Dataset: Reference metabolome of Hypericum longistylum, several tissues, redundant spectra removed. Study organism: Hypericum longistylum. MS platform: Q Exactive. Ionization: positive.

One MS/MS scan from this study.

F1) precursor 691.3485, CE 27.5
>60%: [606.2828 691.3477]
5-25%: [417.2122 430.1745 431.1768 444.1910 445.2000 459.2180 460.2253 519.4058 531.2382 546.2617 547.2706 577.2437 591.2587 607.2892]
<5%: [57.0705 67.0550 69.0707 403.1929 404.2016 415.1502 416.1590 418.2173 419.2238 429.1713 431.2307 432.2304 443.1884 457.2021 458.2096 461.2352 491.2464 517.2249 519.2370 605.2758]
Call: Ion formula probably C41H47N4O6+. Confidence 0.57.
Structure candidates for C41H46N4O6 [M+H]+, most likely first: C=Cc1c2[nH]c(c1C)C=C1NC(=C3c4[nH]c(c(C)c4C(=O)C3C(=O)OC)C=c3[nH]c(c(C=O)c3CC)=C2)C(CCC(=O)OCC=C(C)CC)C1C 0.14; C=Cc1c2[nH]c(c1C=O)C=C1NC(=C3c4[nH]c(c(C)c4C(=O)C3C(=O)OC)C=c3[nH]c(c(C)c3CC)=C2)C(CCC(=O)OCC=C(C)CC)C1C 0.04; none of these 0.82
Peaks: 691.3477 precursor; 606.2828 C36H38N4O5+•; 605.2758 C36H37N4O5+; 591.2587 C35H35N4O5+; 577.2437 C34H33N4O5+; 547.2706 C34H35N4O3+; 546.2617 C31H36N3O6+; 531.2382 C33H31N4O3+; 517.2249 C32H29N4O3+; 461.2352 C30H29N4O+; 444.1910 C26H26N3O4+; 431.1768 C29H23N2O2+; 417.2122 C21H29N4O5+; 403.1929 C27H23N4+
